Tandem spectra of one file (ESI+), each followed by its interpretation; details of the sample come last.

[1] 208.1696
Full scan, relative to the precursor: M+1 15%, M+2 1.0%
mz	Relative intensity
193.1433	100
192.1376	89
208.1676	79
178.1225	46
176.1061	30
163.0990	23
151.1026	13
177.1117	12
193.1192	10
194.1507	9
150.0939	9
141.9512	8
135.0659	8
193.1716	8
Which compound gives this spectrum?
No confident match or formula. Observed at 576 s. Collision energy 15.

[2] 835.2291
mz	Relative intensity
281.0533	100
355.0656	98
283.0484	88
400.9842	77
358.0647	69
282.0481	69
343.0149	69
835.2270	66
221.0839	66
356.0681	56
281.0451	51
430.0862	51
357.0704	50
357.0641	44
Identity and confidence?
Likely siloxane background ion. This scan alone may not settle the call. The spectrum may be mixed. Observed at 577 s. Collision energy 15.

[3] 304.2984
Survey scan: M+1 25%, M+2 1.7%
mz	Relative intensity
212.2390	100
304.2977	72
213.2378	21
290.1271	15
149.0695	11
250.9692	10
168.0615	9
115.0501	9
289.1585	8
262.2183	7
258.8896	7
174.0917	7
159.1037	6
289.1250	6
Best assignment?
Mass differences fit C3H9NO2 to 213.2378. Ranked ion formulas (unconfirmed): C21H38N+ 0.13. Observed at 579 s. Collision energy 15.

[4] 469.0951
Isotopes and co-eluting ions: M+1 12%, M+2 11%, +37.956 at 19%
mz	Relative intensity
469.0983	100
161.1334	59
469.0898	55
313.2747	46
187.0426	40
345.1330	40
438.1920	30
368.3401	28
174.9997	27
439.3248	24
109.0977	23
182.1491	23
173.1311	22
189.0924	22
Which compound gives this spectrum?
Likely inorganic or metal-containing ion. This scan alone may not settle the call. Observed at 585 s. Collision energy 15.

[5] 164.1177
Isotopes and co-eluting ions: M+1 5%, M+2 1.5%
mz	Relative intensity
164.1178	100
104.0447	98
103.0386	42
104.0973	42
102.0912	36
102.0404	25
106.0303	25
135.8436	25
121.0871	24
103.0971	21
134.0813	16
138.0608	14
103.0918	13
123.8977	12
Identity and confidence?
Mass differences fit C2H4O2 to 104.0973. Observed at 590 s. Collision energy 15.

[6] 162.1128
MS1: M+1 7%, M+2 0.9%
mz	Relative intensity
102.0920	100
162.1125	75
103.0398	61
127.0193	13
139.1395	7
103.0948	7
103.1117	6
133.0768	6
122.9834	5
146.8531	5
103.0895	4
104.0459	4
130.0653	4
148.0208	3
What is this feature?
C7H16NO3+; most likely C7H16NO3 as [M]+. No structure assigned. This scan alone may not settle the call. Observed at 598 s. Collision energy 15.
Chance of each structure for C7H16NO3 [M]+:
- CC(=O)OC(O)C[N+](C)(C)C (in silico) 12%
- Carnitine, C[N+](C)(C)CC(O)CC(=O)O 10%
- (2-hydroxy-3-methoxy-3-oxopropyl)-trimethylazanium, COC(=O)C(O)C[N+](C)(C)C 6%
- other 72%
Peak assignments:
- 162.1125 = C7H16NO3+ precursor
- 103.1117 = C6H15O+ (loss of CHNO2)
- 103.0398 = C4H7O3+ (loss of C3H9N)
- 102.0920 = C5H12NO+ (loss of C2H4O2)

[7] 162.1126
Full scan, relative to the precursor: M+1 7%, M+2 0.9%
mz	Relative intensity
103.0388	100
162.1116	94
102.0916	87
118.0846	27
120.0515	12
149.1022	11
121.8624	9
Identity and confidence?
Tentatively Carnitine, C[N+](C)(C)CC(O)CC(=O)O (C7H16NO3, [M]+). Observed at 615 s. Collision energy 15.
Chance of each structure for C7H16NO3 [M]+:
- Carnitine, C[N+](C)(C)CC(O)CC(=O)O 59%
- C[N+](C)(C)CC(=O)OCCO (in silico) 3%
- CC(=O)OC(O)C[N+](C)(C)C (in silico) 3%
- other 35%
Peak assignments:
- 162.1116 = C7H16NO3+ precursor
- 103.0388 = C4H7O3+ (loss of C3H9N)
- 102.0916 = C5H12NO+ (loss of C2H4O2)

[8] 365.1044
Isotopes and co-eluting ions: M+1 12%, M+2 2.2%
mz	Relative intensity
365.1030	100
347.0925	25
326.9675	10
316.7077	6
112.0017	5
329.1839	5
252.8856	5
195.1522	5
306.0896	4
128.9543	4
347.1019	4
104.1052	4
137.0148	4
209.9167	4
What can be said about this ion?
Ion formula probably C12H22NaO11+. Observed at 631 s. Collision energy 15.

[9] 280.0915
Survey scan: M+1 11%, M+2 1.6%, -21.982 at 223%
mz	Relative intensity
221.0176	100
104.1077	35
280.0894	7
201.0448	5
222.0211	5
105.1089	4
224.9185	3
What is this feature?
Tentatively Glycero-3-phosphocholine, C[N+](C)(C)CCOP(=O)([O-])OCC(O)CO (C8H20NO6P, [M+Na]+). This scan alone may not settle the call. Observed at 636 s. Collision energy 15.
Chance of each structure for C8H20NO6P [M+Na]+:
- Glycero-3-phosphocholine, C[N+](C)(C)CCOP(=O)([O-])OCC(O)CO 54%
- beta-glycerylphosphocholine, C[N+](C)(C)CCOP(=O)([O-])OC(CO)CO 12%
- other 34%
Peak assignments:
- 280.0894 = C8H20NNaO6P+ precursor
- 221.0176 = C5H11NaO6P+ (loss of C3H9N)
- 104.1077 = C5H14NO+ (loss of C3H6NaO5P)

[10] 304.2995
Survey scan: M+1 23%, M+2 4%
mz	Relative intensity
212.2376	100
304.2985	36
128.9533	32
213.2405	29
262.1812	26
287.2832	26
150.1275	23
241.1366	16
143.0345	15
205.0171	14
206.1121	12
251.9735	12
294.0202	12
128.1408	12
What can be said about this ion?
Tentatively Benzododecinium, CCCCCCCCCCCC[N+](C)(C)Cc1ccccc1 or a related isomer (C21H38N, [M]+). Much of the strong signal is not assigned to this ion. Observed at 637 s. Collision energy 15.

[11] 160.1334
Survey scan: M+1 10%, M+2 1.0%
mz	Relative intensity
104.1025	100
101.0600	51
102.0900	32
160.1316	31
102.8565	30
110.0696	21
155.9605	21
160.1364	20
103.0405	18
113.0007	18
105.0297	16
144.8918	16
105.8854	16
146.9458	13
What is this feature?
Ion formula C8H18NO2+; adduct and structure open. This scan alone may not settle the call. Much of the strong signal is not assigned to this ion. Observed at 643 s. Collision energy 15.

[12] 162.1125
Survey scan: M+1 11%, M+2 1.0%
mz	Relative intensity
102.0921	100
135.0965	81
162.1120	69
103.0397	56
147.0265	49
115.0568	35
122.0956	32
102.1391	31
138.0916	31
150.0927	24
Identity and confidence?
Mass differences fit C3H9N to 103.0397, C2H4O2 to 102.0921. Low-mass fragments fit 103.0397 C4H7O3+, 102.0921 C5H12NO+. Observed at 668 s. Collision energy 15.

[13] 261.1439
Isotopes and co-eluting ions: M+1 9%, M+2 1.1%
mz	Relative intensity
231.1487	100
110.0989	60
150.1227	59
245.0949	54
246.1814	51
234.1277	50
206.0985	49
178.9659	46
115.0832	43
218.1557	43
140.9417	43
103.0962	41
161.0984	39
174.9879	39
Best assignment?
Ion formula C11H21N2O5+; adduct and structure open. This scan alone may not settle the call. Much of the strong signal is not assigned to this ion. Observed at 678 s. Collision energy 15.

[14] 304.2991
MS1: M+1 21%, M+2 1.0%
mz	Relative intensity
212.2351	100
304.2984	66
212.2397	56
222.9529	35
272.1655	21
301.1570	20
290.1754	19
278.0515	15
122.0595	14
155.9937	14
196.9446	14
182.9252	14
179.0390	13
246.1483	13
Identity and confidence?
Ion formula probably C21H38N+. Much of the strong signal is not assigned to this ion. Observed at 680 s. Collision energy 15.

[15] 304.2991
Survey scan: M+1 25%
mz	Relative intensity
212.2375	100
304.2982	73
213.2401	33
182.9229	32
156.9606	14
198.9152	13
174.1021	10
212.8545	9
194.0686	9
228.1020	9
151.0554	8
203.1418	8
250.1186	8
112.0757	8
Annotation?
Tentatively Benzododecinium, CCCCCCCCCCCC[N+](C)(C)Cc1ccccc1 or a related isomer (C21H38N, [M]+). Observed at 697 s. Collision energy 15.

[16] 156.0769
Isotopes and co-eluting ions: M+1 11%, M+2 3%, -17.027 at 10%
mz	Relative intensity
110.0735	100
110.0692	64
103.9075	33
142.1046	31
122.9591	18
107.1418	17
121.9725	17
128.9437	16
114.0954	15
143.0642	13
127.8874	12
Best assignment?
Ion formula C6H10N3O2+; adduct and structure open. This scan alone may not settle the call. Observed at 699 s. Collision energy 15.

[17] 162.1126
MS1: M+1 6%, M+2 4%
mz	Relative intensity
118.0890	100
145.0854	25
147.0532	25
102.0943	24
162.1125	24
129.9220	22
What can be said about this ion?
Ion formula probably C7H16NO3+. Much of the strong signal is not assigned to this ion. Observed at 701 s. Collision energy 15.

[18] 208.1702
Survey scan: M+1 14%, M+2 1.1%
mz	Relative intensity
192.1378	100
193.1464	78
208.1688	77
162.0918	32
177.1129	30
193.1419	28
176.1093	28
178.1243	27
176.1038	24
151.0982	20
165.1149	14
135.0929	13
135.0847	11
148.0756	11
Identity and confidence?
Ion formula probably C13H22NO+. This scan alone may not settle the call. Observed at 706 s. Collision energy 15.

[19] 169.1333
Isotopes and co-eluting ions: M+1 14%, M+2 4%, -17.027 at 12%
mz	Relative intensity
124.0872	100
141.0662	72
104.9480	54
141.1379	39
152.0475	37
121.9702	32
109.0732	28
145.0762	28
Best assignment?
Ion formula probably C9H17N2O+. Much of the strong signal is not assigned to this ion. Observed at 710 s. Collision energy 15.

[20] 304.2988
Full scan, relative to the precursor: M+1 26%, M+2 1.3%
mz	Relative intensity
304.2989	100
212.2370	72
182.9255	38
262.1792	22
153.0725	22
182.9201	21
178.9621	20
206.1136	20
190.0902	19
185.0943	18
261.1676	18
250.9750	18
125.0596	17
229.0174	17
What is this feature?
Tentatively Benzododecinium, CCCCCCCCCCCC[N+](C)(C)Cc1ccccc1 or a related isomer (C21H38N, [M]+). Much of the strong signal is not assigned to this ion. Observed at 717 s. Collision energy 15.

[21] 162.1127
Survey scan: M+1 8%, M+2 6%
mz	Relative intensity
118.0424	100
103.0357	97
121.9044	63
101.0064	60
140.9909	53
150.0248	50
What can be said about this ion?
Ion formula probably C7H16NO3+. Much of the strong signal is not assigned to this ion. Observed at 722 s. Collision energy 15.

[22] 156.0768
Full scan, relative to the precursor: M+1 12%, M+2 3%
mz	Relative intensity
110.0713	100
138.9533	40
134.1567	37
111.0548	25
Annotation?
C6H10N3O2+; most likely C6H9N3O2 as [M+H]+. No structure assigned. Observed at 732 s. Collision energy 15.
Chance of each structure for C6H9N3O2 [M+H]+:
- histidine, NC(Cc1c[nH]cn1)C(=O)O 37%
- other 63%
Peak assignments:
- 111.0548 = C5H7N2O+ (loss of CH3NO)
- 110.0713 = C5H8N3+ (loss of CH2O2)

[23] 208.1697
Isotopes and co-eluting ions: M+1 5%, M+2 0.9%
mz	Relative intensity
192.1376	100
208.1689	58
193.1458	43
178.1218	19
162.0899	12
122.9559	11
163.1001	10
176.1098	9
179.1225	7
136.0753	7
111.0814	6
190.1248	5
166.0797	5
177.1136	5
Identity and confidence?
Ion formula probably C13H22NO+. Observed at 741 s. Collision energy 15.
Chance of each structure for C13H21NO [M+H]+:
- CC(C)(C)c1ccc(O)c(C(C)(C)C)n1 (in silico) 13%
- other 87%
Peak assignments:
- 208.1689 = C13H22NO+ precursor
- 193.1458 = C12H19NO+•
- 192.1376 = C12H18NO+ (loss of CH4)
- 178.1218 = C11H16NO+ (loss of C2H6)
- 136.0753 = C8H10NO+ (loss of C5H12)
- 111.0814 = C7H11O+ (loss of C6H11N)

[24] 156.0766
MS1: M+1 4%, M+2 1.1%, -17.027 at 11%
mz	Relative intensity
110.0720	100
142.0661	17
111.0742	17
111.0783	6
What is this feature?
C6H10N3O2+; most likely C6H9N3O2 as [M+H]+. No structure assigned. Observed at 750 s. Collision energy 15.
Chance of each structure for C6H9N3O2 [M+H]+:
- histidine, NC(Cc1c[nH]cn1)C(=O)O 48%
- Cc1ncc(N)n1CC(=O)O (in silico) 6%
- other 46%
Peak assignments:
- 110.0720 = C5H8N3+ (loss of CH2O2)

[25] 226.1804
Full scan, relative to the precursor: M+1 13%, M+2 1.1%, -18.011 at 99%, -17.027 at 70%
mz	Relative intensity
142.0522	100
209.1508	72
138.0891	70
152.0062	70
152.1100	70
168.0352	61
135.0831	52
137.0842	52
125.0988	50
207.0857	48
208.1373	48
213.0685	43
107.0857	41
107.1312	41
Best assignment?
Ion formula probably C13H24NO2+. This scan alone may not settle the call. Much of the strong signal is not assigned to this ion. Observed at 763 s. Collision energy 15.

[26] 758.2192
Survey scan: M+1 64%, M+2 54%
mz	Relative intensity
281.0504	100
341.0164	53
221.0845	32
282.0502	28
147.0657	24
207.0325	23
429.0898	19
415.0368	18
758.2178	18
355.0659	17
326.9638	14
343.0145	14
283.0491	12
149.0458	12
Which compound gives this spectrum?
Likely siloxane background ion. Observed at 768 s. Collision energy 15.

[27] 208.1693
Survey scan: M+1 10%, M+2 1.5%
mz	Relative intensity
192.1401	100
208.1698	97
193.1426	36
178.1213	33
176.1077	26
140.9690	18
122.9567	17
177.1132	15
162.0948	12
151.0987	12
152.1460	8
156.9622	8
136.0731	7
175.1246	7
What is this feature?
Ion formula probably C13H22NO+. This scan alone may not settle the call. Observed at 774 s. Collision energy 15.

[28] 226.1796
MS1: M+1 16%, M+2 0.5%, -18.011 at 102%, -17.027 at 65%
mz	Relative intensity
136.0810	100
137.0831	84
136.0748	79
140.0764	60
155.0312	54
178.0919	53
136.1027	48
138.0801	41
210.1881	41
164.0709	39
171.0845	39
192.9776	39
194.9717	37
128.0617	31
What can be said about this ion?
Ion formula probably C13H24NO2+. Much of the strong signal is not assigned to this ion. Observed at 778 s. Collision energy 15.

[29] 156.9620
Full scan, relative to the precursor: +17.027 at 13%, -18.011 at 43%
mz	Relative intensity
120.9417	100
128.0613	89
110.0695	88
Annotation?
Ion formula probably C2H5O4S2+. Observed at 778 s. Collision energy 15.

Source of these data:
Mass spectrometer: Waters SYNAPT G2-S
